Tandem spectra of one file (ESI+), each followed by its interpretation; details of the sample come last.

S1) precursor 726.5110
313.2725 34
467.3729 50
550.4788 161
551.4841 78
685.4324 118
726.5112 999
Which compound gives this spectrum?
Ion C38H73NNaO10+, likely [M+Na]+ of C38H73NO10; structure open. A better scan would help confirm this. Retention 783 s.
Peak formulas, by exact mass: 726.5112: precursor | 550.4788: C32H65NNaO4+ | 467.3729: C28H51O5+ | 313.2725: C19H37O3+
Candidates for C38H73NO10 [M+Na]+, with the chance of each: Alpha-Galactouronosylceramide II, CCCCCCCCCCCCCCCC(O)C(COC1OC(C(=O)O)C(O)C(O)C1O)NC(=O)C(O)CCCCCCCCCCCC (0.24) | CCCCCCCCCCCCCCC(O)C(O)C(COC1OC(C(=O)O)C(O)C(O)C1O)NC(=O)CCCCCCCCCCCCC (in silico) (0.05) | not listed (0.71)

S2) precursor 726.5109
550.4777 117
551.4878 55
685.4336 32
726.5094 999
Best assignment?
Ion C38H73NNaO10+, likely [M+Na]+ of C38H73NO10; structure open. Retention 754 s.
Peak formulas, by exact mass: 726.5094: precursor | 550.4777: C32H65NNaO4+
Candidates for C38H73NO10 [M+Na]+, with the chance of each: Alpha-Galactouronosylceramide II, CCCCCCCCCCCCCCCC(O)C(COC1OC(C(=O)O)C(O)C(O)C1O)NC(=O)C(O)CCCCCCCCCCCC (0.30) | CCCCCCCCCCCCCCC(O)C(O)C(COC1OC(C(=O)O)C(O)C(O)C1O)NC(=O)CCCCCCCCCCCCC (in silico) (0.06) | not listed (0.64)

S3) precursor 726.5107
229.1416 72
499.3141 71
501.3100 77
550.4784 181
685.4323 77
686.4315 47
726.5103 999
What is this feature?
Tentative composition C38H73NNaO10+. A better scan would help confirm this. Retention 788 s.

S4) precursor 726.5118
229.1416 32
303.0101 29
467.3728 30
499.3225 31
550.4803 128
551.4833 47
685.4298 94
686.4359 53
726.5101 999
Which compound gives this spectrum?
Tentative composition C38H73NNaO10+. A better scan would help confirm this. Retention 771 s.

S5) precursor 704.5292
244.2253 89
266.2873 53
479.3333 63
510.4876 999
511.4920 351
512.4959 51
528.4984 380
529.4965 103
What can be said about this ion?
Tentatively Alpha-Galactouronosylceramide II, CCCCCCCCCCCCCCCC(O)C(COC1OC(C(=O)O)C(O)C(O)C1O)NC(=O)C(O)CCCCCCCCCCCC or a related isomer (C38H73NO10, [M+H]+). Retention 771 s.
Peak formulas, by exact mass: 529.4965: C36H65O2+ | 528.4984: C32H66NO4+ | 510.4876: C32H64NO3+ | 244.2253: C14H30NO2+
Candidates for C38H73NO10 [M+H]+, with the chance of each: Alpha-Galactouronosylceramide II, CCCCCCCCCCCCCCCC(O)C(COC1OC(C(=O)O)C(O)C(O)C1O)NC(=O)C(O)CCCCCCCCCCCC (0.66) | not listed (0.34)

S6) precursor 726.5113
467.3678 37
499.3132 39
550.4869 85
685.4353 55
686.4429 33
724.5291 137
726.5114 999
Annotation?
Tentative composition C38H73NNaO10+. A better scan would help confirm this. Retention 779 s.

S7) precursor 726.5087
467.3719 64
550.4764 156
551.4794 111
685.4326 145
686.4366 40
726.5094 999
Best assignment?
Ion C38H73NNaO10+, likely [M+Na]+ of C38H73NO10; structure open. Retention 791 s.
Peak formulas, by exact mass: 726.5094: precursor | 550.4764: C32H65NNaO4+ | 467.3719: C28H51O5+
Candidates for C38H73NO10 [M+Na]+, with the chance of each: Alpha-Galactouronosylceramide II, CCCCCCCCCCCCCCCC(O)C(COC1OC(C(=O)O)C(O)C(O)C1O)NC(=O)C(O)CCCCCCCCCCCC (0.30) | CCCCCCCCCCCCCCC(O)C(O)C(COC1OC(C(=O)O)C(O)C(O)C1O)NC(=O)CCCCCCCCCCCCC (in silico) (0.06) | not listed (0.64)

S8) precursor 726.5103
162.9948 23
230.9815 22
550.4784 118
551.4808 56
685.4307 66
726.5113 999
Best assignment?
Tentative composition C38H73NNaO10+. Class: Sphingolipids. Retention 761 s.
Peak formulas, by exact mass: 726.5113: precursor | 550.4784: C32H65NNaO4+
Candidates for C38H73NO10 [M+Na]+, with the chance of each: Alpha-Galactouronosylceramide II, CCCCCCCCCCCCCCCC(O)C(COC1OC(C(=O)O)C(O)C(O)C1O)NC(=O)C(O)CCCCCCCCCCCC (0.41) | not listed (0.59)

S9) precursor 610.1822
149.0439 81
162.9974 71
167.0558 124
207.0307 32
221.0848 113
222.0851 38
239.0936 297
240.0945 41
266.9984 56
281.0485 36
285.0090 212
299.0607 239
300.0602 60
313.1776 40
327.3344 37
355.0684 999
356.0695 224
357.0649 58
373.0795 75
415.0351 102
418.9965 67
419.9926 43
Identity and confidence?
Likely siloxane background ion. Retention 785 s.

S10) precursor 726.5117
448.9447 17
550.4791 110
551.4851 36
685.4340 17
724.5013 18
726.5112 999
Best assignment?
Likely Alpha-Galactouronosylceramide II, CCCCCCCCCCCCCCCC(O)C(COC1OC(C(=O)O)C(O)C(O)C1O)NC(=O)C(O)CCCCCCCCCCCC or a close isomer (C38H73NO10, [M+Na]+). Retention 753 s.
Peak formulas, by exact mass: 726.5112: precursor | 550.4791: C32H65NNaO4+
Candidates for C38H73NO10 [M+Na]+, with the chance of each: Alpha-Galactouronosylceramide II, CCCCCCCCCCCCCCCC(O)C(COC1OC(C(=O)O)C(O)C(O)C1O)NC(=O)C(O)CCCCCCCCCCCC (0.70) | not listed (0.30)

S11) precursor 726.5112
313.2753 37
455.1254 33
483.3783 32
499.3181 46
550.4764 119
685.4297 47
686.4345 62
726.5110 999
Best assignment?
Tentative composition C38H73NNaO10+. Retention 782 s.

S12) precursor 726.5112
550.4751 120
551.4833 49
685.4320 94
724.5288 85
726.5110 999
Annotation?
Tentative composition C38H73NNaO10+. A better scan would help confirm this. Retention 780 s.

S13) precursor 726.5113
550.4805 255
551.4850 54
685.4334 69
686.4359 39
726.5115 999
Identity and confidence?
Ion C38H73NNaO10+, likely [M+Na]+ of C38H73NO10; structure open. Class: Sphingolipids. Retention 770 s.
Candidates for C38H73NO10 [M+Na]+, with the chance of each: Alpha-Galactouronosylceramide II, CCCCCCCCCCCCCCCC(O)C(COC1OC(C(=O)O)C(O)C(O)C1O)NC(=O)C(O)CCCCCCCCCCCC (0.30) | CCCCCCCCCCCCCCC(O)C(O)C(COC1OC(C(=O)O)C(O)C(O)C1O)NC(=O)CCCCCCCCCCCCC (in silico) (0.06) | not listed (0.64)

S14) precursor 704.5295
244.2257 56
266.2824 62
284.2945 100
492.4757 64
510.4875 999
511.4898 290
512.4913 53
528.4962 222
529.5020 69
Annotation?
Tentatively Alpha-Galactouronosylceramide II, CCCCCCCCCCCCCCCC(O)C(COC1OC(C(=O)O)C(O)C(O)C1O)NC(=O)C(O)CCCCCCCCCCCC or a related isomer (C38H73NO10, [M+H]+). Retention 769 s.
Peak formulas, by exact mass: 528.4962: C32H66NO4+ | 510.4875: C32H64NO3+ | 492.4757: C32H62NO2+ | 284.2945: C18H38NO+ | 266.2824: C18H36N+ | 244.2257: C14H30NO2+
Candidates for C38H73NO10 [M+H]+, with the chance of each: Alpha-Galactouronosylceramide II, CCCCCCCCCCCCCCCC(O)C(COC1OC(C(=O)O)C(O)C(O)C1O)NC(=O)C(O)CCCCCCCCCCCC (0.67) | not listed (0.33)

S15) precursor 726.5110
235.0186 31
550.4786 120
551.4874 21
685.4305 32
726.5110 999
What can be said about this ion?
Ion C38H73NNaO10+, likely [M+Na]+ of C38H73NO10; structure open. Retention 762 s.
Peak formulas, by exact mass: 726.5110: precursor | 550.4786: C32H65NNaO4+
Candidates for C38H73NO10 [M+Na]+, with the chance of each: Alpha-Galactouronosylceramide II, CCCCCCCCCCCCCCCC(O)C(COC1OC(C(=O)O)C(O)C(O)C1O)NC(=O)C(O)CCCCCCCCCCCC (0.30) | CCCCCCCCCCCCCCC(O)C(O)C(COC1OC(C(=O)O)C(O)C(O)C1O)NC(=O)CCCCCCCCCCCCC (in silico) (0.06) | not listed (0.64)

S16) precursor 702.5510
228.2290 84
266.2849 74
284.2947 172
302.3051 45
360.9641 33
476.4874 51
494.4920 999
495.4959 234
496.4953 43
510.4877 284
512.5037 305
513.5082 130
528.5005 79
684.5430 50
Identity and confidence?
Tentative composition C39H76NO9+. Retention 777 s.
Peak formulas, by exact mass: 512.5037: C32H66NO3+ | 510.4877: C32H64NO3+ | 494.4920: C32H64NO2+ | 302.3051: C18H40NO2+ | 284.2947: C18H38NO+

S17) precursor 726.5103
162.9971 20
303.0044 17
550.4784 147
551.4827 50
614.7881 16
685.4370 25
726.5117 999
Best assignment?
Ion C38H73NNaO10+, likely [M+Na]+ of C38H73NO10; structure open. Retention 756 s.
Peak formulas, by exact mass: 726.5117: precursor | 550.4784: C32H65NNaO4+
Candidates for C38H73NO10 [M+Na]+, with the chance of each: Alpha-Galactouronosylceramide II, CCCCCCCCCCCCCCCC(O)C(COC1OC(C(=O)O)C(O)C(O)C1O)NC(=O)C(O)CCCCCCCCCCCC (0.30) | CCCCCCCCCCCCCCC(O)C(O)C(COC1OC(C(=O)O)C(O)C(O)C1O)NC(=O)CCCCCCCCCCCCC (in silico) (0.06) | not listed (0.64)

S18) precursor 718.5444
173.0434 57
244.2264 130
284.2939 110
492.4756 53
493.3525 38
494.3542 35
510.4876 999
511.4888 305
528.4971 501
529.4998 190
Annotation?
Ion C39H76NO10+, likely [M+H]+ of C39H75NO10; structure open. Retention 759 s.
Peak formulas, by exact mass: 528.4971: C32H66NO4+ | 510.4876: C32H64NO3+ | 492.4756: C32H62NO2+ | 284.2939: C18H38NO+ | 244.2264: C14H30NO2+ | 173.0434: C7H9O5+
Candidates for C39H75NO10 [M+H]+, with the chance of each: CCCCCCCCCCCCCCCC(O)C(COC1OC(C(=O)OC)C(O)C(O)C1O)NC(=O)C(O)CCCCCCCCCCCC (0.16) | not listed (0.84)

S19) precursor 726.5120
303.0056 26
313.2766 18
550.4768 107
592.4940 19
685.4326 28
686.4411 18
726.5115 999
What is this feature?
Ion C38H73NNaO10+, likely [M+Na]+ of C38H73NO10; structure open. Retention 763 s.
Peak formulas, by exact mass: 726.5115: precursor | 592.4940: C36H66NO5+ | 550.4768: C32H65NNaO4+ | 313.2766: C22H35N+•
Candidates for C38H73NO10 [M+Na]+, with the chance of each: Alpha-Galactouronosylceramide II, CCCCCCCCCCCCCCCC(O)C(COC1OC(C(=O)O)C(O)C(O)C1O)NC(=O)C(O)CCCCCCCCCCCC (0.39) | CCCCCCCCCCCCCCC(O)C(O)C(COC1OC(C(=O)O)C(O)C(O)C1O)NC(=O)CCCCCCCCCCCCC (in silico) (0.07) | not listed (0.54)

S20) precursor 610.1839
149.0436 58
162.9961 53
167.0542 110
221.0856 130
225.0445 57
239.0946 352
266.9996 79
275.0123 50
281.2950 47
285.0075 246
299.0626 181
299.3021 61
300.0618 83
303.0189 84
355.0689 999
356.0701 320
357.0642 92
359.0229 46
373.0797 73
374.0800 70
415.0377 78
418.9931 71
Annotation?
Likely siloxane background ion. Retention 785 s.

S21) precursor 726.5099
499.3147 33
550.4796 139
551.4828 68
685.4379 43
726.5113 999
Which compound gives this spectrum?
Ion C38H73NNaO10+, likely [M+Na]+ of C38H73NO10; structure open. Retention 769 s.

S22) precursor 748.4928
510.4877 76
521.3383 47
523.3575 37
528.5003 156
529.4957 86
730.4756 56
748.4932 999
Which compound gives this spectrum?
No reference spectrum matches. Ranked ion formulas (unconfirmed): C42H71NO8P+ (100% of fragment height). Retention 757 s.

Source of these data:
Organism or sample type: Synechococcus sp.
Acquired on: maXis
This injection: extract: PPL solid phase extract in 50% methanol; material: algae extract only (Synechococcus); method: positive mode, MS2, maXis
Project: DOM LCMS Interlab Ring Trial - Lab 10
Repository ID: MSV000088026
